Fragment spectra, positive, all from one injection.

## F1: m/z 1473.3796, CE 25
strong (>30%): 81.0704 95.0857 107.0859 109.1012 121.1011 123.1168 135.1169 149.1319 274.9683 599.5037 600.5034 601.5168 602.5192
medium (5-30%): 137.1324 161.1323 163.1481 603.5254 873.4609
Small ions: 163.1481 C12H19+, 135.1169 C10H15+, 123.1168 C9H15+, 121.1011 C9H13+, 109.1012 C8H13+, 107.0859 C8H11+, 95.0857 C7H11+, 81.0704 C6H9+. Retention 19.2 min.

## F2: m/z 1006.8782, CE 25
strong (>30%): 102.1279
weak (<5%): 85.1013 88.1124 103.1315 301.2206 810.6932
Best ion formula, uncertain: C65H116NO6+. Estimated probability 0.79. Retention 19.1 min.

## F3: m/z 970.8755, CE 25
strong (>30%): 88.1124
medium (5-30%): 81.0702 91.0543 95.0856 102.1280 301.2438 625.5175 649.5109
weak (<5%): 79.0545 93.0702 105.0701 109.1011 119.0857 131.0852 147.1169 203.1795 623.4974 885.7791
Best ion formula, uncertain: C60H117NNaO6+. Another ion of the same compound would help confirm this. Estimated probability 0.63. Retention 19.2 min.

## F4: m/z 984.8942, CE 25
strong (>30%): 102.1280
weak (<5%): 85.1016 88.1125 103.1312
Best ion formula, uncertain: C63H118NO6+. Estimated probability 0.86. Retention 19.1 min.

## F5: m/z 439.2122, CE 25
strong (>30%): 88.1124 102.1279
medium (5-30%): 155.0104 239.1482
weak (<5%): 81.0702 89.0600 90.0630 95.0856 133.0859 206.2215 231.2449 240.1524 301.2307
Small ions: 102.1279 C6H16N+, 88.1124 C5H14N+. Retention 19.1 min.

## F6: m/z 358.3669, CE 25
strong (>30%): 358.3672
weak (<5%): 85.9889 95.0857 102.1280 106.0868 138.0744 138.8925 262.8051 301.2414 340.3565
Best ion formula, uncertain: C22H48NO2+. Estimated probability 0.82. Retention 19.2 min.
Structure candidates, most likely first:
16-(hexylamino)hexadecane-1,2-diol, CCCCCCNCCCCCCCCCCCCCCC(O)CO as [M+H]+ (0.11)
behenic-acid, CCCCCCCCCCCCCCCCCCCCCC(=O)O as [M+NH4]+ (0.05)
20-(2-hydroxyethylamino)icosan-1-ol, OCCCCCCCCCCCCCCCCCCCCNCCO as [M+H]+ (0.05)
none of these (0.79)

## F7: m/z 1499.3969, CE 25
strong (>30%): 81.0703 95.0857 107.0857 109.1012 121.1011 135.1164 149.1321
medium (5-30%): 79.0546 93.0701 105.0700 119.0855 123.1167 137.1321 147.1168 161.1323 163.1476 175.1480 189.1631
Small ions: 149.1321 C11H17+, 135.1164 C10H15+, 123.1167 C9H15+, 121.1011 C9H13+, 109.1012 C8H13+, 107.0857 C8H11+, 95.0857 C7H11+, 81.0703 C6H9+. Retention 19.2 min.

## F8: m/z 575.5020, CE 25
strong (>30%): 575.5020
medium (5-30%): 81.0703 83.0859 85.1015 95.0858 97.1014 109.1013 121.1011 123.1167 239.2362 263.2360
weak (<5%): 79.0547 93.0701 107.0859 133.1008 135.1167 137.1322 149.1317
C37H67O4+; most likely C37H68O5 as [M+H-H2O]+. No structure assigned. Likely class: Glycerolipids. Estimated probability 0.92. Retention 19.2 min.

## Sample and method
Sample origin: Mus musculus
Mass spectrometer: Thermo Q Exactive Plus Orbitrap
Method: positive mode, reversed phase C18
Treatment: 24 h fasting, no NAC
Material: liver
Genotype: wild type
Sample: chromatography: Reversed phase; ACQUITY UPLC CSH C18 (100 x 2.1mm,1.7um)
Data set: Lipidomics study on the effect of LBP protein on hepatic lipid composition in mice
